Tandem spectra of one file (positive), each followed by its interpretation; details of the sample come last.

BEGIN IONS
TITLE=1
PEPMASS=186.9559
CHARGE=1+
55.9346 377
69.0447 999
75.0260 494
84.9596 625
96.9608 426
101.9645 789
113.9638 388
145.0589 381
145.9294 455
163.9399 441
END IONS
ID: Reads as inorganic or metal-containing ion. (p = 0.80). Retention time: 14.6 min.

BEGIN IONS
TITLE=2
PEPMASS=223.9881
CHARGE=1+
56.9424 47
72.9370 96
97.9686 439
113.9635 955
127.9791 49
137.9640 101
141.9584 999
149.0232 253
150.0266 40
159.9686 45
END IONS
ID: Reads as inorganic or metal-containing ion. (p = 0.80). Retention time: 14.5 min.

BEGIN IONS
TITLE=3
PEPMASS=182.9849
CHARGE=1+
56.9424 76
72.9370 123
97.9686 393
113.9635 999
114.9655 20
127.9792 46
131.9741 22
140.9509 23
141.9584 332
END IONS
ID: Reads as inorganic or metal-containing ion. (p = 0.80). Retention time: 14.5 min.

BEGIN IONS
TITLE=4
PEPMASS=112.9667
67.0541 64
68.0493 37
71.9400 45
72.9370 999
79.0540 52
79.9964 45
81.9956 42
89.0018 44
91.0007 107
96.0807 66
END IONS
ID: Unassigned. Retention time: 14.6 min.

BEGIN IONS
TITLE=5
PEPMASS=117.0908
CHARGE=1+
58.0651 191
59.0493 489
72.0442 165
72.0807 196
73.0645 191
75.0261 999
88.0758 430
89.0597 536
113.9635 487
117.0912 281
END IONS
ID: Tentative composition C6H13O2+. Much of the strong signal is not assigned to this ion. Retention time: 14.6 min.

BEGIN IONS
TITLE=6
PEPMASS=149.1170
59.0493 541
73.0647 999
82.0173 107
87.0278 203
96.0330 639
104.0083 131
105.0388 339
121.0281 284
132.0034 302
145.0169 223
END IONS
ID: Ion C7H17O3+, likely [M+H]+ of C7H16O3; structure open. Retention time: 14.6 min.

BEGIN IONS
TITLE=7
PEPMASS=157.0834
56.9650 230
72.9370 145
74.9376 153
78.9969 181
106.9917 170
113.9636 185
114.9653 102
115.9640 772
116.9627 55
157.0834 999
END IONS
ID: The ion is C6H14NaO3+. This ion alone may not settle the call. Much of the strong signal is not assigned to this ion. Retention time: 14.6 min.

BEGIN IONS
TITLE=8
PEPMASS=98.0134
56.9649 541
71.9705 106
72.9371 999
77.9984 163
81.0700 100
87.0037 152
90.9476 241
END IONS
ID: Reads as inorganic or metal-containing ion. (p = 0.80). Retention time: 14.5 min.

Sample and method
The study covers: Aspergillaceae sp., Meruliaceae sp.
MS platform: Q Exactive Plus
Method: reverse phase LC-MS/MS, Q Exactive Plus
Material: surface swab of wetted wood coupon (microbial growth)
Extract: ethanol swab extract
Project: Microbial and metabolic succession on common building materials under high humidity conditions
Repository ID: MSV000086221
